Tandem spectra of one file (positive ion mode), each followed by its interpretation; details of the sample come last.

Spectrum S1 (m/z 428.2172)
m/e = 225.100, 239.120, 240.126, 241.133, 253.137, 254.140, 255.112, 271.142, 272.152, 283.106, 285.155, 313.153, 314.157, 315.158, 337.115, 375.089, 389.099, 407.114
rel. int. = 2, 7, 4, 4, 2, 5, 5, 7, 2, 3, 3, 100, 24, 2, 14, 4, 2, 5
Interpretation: Best ion formula, uncertain: C23H30N3O5+. Eluted at 4.4 min.
Fragment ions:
239.120 C15H15N2O+
254.140 C13H20NO4+
255.112 C15H15N2O2+
271.142 C16H19N2O2+
313.153 C18H21N2O3+

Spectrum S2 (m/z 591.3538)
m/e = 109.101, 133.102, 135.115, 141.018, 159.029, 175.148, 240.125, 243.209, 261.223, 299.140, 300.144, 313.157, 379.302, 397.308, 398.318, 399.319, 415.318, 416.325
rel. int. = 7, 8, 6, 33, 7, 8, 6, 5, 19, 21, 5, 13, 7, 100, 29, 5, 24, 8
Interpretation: Best ion formula, uncertain: C33H51O9+. Class: Steroids and steroid derivatives. Eluted at 5.7 min.
Fragment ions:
109.101 C8H13+
133.102 C10H13+
135.115 C10H15+
141.018 C6H5O4+
159.029 C6H7O5+
175.148 C13H19+
243.209 C18H27+
261.223 C18H29O+
299.140 C22H19O+
313.157 C23H21O+
397.308 C27H41O2+
415.318 C27H43O3+

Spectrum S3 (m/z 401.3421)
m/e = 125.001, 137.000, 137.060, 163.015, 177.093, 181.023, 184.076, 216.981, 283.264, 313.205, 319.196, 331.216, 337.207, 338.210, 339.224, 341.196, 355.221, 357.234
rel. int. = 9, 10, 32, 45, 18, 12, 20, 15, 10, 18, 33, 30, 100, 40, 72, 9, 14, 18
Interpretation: Best ion formula, uncertain: C27H45O2+. This scan alone may not settle the call. Much of the strong signal is not assigned to this ion. Eluted at 7.0 min.

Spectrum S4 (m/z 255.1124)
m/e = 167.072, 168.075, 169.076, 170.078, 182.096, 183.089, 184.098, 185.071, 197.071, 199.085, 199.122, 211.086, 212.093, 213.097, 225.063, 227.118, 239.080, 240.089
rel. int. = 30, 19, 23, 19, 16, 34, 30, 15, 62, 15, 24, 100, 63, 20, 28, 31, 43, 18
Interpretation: Best ion formula, uncertain: C15H15N2O2+. Eluted at 4.5 min.
Fragment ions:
169.076 C11H9N2+ (loss of C4H6O2)
182.096 C13H12N+ (loss of C2H3NO2)
183.089 C12H11N2+ (loss of C3H4O2)
185.071 C11H9N2O+ (loss of C4H6O)
197.071 C12H9N2O+ (loss of C3H6O)
199.085 C12H11N2O+ (loss of C3H4O)
199.122 C13H15N2+ (loss of C2O2)
211.086 C13H11N2O+ (loss of C2H4O)
225.063 C13H9N2O2+ (loss of C2H6)
227.118 C14H15N2O+ (loss of CO)
239.080 C14H11N2O2+ (loss of CH4)
Ranked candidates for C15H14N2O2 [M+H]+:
Dehydrocrenatidine, C=Cc1ncc(OC)c2c1[nH]c1c(OC)cccc12 0.23
none of these 0.77

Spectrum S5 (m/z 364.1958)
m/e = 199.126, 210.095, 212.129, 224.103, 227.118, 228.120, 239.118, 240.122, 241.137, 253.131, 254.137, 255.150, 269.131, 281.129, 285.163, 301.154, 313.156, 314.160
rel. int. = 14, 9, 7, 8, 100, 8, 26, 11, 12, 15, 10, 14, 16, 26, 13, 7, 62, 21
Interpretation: Reads as metal adduct ion. Eluted at 5.9 min.

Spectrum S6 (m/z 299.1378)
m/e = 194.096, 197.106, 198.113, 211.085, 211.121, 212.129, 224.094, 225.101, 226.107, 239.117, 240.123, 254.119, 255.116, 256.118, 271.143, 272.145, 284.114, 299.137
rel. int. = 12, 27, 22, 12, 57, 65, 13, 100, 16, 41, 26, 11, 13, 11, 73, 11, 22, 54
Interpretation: Likely formula C17H18N2O3 ([M+H]+, ion C17H19N2O3+). Eluted at 4.6 min.
Fragment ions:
194.096 C14H12N+
197.106 C13H13N2+
211.085 C13H11N2O+ (loss of C4H8O2)
211.121 C14H15N2+ (loss of C3H4O3)
225.101 C14H13N2O+ (loss of C3H6O2)
239.117 C15H15N2O+ (loss of C2H4O2)
254.119 C16H16NO2+ (loss of CH3NO)
271.143 C16H19N2O2+ (loss of CO)
299.137 C17H19N2O3+ precursor

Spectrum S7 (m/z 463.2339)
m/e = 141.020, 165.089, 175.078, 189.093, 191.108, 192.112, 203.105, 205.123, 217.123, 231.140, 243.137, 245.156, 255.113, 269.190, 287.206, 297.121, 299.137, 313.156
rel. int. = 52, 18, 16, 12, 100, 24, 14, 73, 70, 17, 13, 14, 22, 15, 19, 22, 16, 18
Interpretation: The ion is C25H35O8+. This scan alone may not settle the call. Eluted at 5.4 min.
Fragment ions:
191.108 C12H15O2+
203.105 C13H15O2+
205.123 C13H17O2+
217.123 C14H17O2+
231.140 C15H19O2+
243.137 C16H19O2+
269.190 C19H25O+
313.156 C23H21O+

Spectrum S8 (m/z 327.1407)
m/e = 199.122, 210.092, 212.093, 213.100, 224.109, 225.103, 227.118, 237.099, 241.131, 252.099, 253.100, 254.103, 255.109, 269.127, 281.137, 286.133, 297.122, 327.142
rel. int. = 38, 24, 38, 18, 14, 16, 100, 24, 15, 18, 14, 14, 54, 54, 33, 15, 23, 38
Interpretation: The ion is C14H24NaO7+. Another ion of the same compound would help confirm this. Much of the strong signal is not assigned to this ion. Eluted at 5.0 min.

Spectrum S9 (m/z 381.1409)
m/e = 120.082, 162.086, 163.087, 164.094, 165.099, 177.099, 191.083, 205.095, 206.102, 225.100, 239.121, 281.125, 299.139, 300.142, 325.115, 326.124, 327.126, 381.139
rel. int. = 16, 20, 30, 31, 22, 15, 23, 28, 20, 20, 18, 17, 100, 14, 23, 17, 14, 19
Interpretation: Likely formula C19H22N2O5 ([M+Na]+, ion C19H22N2NaO5+). Another ion of the same compound would help confirm this. Eluted at 4.7 min.
Fragment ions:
120.082 C8H10N+
163.087 C9H11N2O+
165.099 C7H14N2NaO+
177.099 C8H14N2NaO+
206.102 C8H16NO5+
381.139 C19H22N2NaO5+ precursor

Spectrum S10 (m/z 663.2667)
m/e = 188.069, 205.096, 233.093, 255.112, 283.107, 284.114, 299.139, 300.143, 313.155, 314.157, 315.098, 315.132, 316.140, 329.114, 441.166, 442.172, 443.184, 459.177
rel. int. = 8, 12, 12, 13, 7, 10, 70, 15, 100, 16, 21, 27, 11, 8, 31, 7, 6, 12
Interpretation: Formula: undetermined. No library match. Eluted at 5.3 min.

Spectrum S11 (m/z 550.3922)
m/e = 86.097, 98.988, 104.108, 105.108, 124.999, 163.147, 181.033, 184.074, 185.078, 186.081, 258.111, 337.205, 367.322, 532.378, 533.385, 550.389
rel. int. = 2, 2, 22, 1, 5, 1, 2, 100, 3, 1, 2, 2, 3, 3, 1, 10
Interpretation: [M+H]+ of LPC 20:1, C28H56NO7P. This scan alone may not settle the call. Eluted at 7.4 min.
Fragment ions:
104.108 C5H14NO+
124.999 C2H6O4P+
550.389 C28H57NO7P+ precursor

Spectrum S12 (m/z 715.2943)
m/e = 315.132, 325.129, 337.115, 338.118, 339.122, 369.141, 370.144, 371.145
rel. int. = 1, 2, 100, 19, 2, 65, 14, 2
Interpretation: Formula candidates: C37H47O14+ (score 0.19, explains 96%). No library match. Eluted at 4.3 min.

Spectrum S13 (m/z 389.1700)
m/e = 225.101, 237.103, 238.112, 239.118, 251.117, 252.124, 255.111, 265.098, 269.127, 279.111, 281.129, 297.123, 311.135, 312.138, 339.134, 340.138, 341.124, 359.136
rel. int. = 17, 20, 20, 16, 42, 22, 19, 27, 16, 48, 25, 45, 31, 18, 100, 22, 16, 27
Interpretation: Best ion formula, uncertain: C20H25N2O6+. Eluted at 4.8 min.
Fragment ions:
225.101 C14H13N2O+
237.103 C15H13N2O+
239.118 C15H15N2O+
251.117 C16H15N2O+
252.124 C13H18NO4+
255.111 C15H15N2O2+
269.127 C16H17N2O2+
279.111 C17H15N2O2+
281.129 C17H17N2O2+
297.123 C17H17N2O3+ (loss of C3H8O3)
339.134 C19H19N2O4+ (loss of CH6O2)

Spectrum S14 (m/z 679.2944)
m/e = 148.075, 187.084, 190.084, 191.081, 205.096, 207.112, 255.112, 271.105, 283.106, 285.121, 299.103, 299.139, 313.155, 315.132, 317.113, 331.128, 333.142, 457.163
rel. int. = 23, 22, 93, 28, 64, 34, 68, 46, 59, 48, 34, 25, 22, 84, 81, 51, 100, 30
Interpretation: Formula candidates: C29H47N2O16+ (score 0.12, explains 100%). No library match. Eluted at 4.6 min.

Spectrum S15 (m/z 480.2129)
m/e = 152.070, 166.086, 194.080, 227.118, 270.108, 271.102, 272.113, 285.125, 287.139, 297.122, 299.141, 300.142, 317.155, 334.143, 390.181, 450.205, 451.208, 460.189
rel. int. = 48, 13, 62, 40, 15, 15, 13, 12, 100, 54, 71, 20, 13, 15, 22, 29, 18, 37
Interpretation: Best ion formula, uncertain: C26H30N3O6+. Eluted at 5.4 min.
Fragment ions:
152.070 C8H10NO2+
166.086 C9H12NO2+
194.080 C10H12NO3+
227.118 C14H15N2O+
270.108 C11H16N3O5+
272.113 C12H18NO6+
287.139 C16H19N2O3+
297.122 C17H17N2O3+
317.155 C22H21O2+
334.143 C21H20NO3+
390.181 C23H24N3O3+ (loss of C3H6O3)
450.205 C25H28N3O5+ (loss of CH2O)
Ranked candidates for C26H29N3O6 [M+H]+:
C=CC1=C(C)C(=Cc2[nH]c(Cc3[nH]c(C=O)c(C)c3CCC(=O)O)c(CCC(=O)O)c2C)NC1=O 0.15
C=CC1=C(C)C(=O)NC1=Cc1[nH]c(Cc2[nH]c(C=O)c(C)c2CCC(=O)O)c(CCC(=O)O)c1C 0.06
O=C(CCCCCN1C(=O)C2Cc3ccccc3CN2C1=O)NC(Cc1ccc(O)cc1)C(=O)O 0.05
none of these 0.74

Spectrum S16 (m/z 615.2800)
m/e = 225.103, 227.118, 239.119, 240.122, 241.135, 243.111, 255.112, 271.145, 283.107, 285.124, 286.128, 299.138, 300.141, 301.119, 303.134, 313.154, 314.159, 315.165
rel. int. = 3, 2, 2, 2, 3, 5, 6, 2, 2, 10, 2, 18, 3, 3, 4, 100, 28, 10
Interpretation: Best ion formula, uncertain: C34H39N4O7+. Eluted at 5.1 min.
Fragment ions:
243.111 C14H15N2O2+
255.112 C15H15N2O2+
299.138 C17H19N2O3+
313.154 C18H21N2O3+

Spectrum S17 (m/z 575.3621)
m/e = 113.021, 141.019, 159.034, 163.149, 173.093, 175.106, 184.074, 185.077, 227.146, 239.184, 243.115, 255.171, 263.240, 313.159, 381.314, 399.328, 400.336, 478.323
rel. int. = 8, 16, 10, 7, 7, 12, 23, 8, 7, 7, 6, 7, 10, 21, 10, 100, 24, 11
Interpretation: Neutral losses: C6H8O6 to 399.328. Fragments with one fitting formula: 163.149 C12H19+. Formula: undetermined. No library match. Eluted at 6.5 min.

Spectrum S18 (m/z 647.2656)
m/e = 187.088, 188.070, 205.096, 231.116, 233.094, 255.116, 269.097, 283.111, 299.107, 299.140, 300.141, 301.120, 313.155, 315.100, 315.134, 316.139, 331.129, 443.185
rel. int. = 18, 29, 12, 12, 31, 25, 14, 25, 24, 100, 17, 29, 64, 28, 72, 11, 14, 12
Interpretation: Formula: undetermined. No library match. Eluted at 5.2 min.

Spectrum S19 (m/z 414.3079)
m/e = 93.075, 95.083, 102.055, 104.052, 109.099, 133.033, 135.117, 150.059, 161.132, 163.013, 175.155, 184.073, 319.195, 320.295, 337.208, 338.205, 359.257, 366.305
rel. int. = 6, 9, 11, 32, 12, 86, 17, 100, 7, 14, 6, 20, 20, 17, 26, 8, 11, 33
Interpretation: Likely the lipid FA 18:1 amide of methionine (C23H43NO3S, [M+H]+). Eluted at 8.0 min.
Fragment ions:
95.083 C7H11+
102.055 C4H8NO2+
104.052 C4H10NS+
109.099 C8H13+
133.033 C5H9O2S+
135.117 C10H15+
150.059 C5H12NO2S+
161.132 C12H17+
320.295 C21H38NO+ (loss of C2H6O2S)
359.257 C20H39O3S+ (loss of C3H5N)

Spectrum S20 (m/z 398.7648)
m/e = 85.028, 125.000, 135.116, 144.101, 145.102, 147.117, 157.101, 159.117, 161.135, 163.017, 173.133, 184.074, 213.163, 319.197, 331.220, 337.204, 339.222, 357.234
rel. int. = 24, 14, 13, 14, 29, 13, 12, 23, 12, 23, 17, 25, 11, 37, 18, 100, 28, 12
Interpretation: Formula: undetermined. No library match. Eluted at 6.3 min.

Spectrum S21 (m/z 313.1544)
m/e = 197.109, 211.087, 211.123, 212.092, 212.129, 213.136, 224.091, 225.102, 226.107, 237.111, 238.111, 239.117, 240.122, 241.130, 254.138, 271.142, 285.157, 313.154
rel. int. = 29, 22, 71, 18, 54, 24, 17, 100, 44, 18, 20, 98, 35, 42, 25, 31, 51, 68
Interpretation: Likely formula C18H20N2O3 ([M+H]+, ion C18H21N2O3+). Eluted at 4.9 min.
Fragment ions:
197.109 C13H13N2+
211.087 C13H11N2O+
211.123 C14H15N2+
225.102 C14H13N2O+ (loss of C4H8O2)
239.117 C15H15N2O+ (loss of C3H6O2)
241.130 C15H17N2O+ (loss of C3H4O2)
271.142 C16H19N2O2+ (loss of C2H2O)
285.157 C17H21N2O2+ (loss of CO)
313.154 C18H21N2O3+ precursor

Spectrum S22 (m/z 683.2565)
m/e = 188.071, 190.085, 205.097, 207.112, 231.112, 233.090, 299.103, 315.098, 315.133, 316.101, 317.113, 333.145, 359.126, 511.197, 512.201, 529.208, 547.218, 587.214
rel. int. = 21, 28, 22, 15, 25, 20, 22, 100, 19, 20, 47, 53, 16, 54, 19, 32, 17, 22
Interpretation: Best ion formula, uncertain: C33H39N4O12+. Eluted at 5.0 min.
Fragment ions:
188.071 C11H10NO2+
190.085 C11H12NO2+
205.097 C11H13N2O2+
207.112 C11H15N2O2+
231.112 C13H15N2O2+
315.133 C17H19N2O4+

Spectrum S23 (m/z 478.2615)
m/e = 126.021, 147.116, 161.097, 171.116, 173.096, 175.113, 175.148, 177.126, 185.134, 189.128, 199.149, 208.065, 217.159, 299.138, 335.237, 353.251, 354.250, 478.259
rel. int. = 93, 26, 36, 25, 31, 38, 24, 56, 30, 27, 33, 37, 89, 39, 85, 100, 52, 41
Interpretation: Likely formula C26H39NO5S ([M+H]+, ion C26H40NO5S+). Class: Steroids and steroid derivatives. Eluted at 5.1 min.
Fragment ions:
126.021 C2H8NO3S+
147.116 C11H15+
171.116 C13H15+
173.096 C12H13O+
175.148 C13H19+
177.126 C12H17O+
208.065 C7H14NO4S+
353.251 C21H37O2S+
478.259 C26H40NO5S+ precursor
Ranked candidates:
CC(CCC(=O)NCCS(=O)(=O)O)C1CCC2C3C=CC4=CC(=O)CCC4(C)C3CCC12C as [M+H]+ (in silico) 0.17
CC(CCC(=O)NCCS(=O)(=O)O)C1CCC2C3C(O)CC4=CC(=O)CCC4(C)C3CCC12C as [M+H-H2O]+ 0.06
none of these 0.77

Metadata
Source: Homo sapiens
Mass spectrometer: maXis
Study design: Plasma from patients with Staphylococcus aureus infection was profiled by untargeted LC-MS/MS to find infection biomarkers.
Material: plasma
Dataset: S aureus infection biomarkers
